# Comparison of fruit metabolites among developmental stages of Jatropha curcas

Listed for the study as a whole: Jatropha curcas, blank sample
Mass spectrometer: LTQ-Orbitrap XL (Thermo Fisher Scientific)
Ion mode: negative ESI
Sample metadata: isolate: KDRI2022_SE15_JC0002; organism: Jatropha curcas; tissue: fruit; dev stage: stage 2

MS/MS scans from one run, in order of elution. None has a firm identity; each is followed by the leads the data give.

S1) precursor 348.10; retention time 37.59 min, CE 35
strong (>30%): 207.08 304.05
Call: Best ion formula, uncertain: C16H18N3O4S-. A better scan would help confirm this.

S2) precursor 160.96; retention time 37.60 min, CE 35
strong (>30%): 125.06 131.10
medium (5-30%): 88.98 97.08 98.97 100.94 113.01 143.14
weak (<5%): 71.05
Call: Best ion formula, uncertain: C6H3Cl2O-. Possibly formed in the source.

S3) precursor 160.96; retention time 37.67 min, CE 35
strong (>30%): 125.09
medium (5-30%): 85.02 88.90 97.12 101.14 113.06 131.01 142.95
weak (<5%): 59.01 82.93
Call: Composition C6H3Cl2O-; not identified further. Possibly formed in the source.
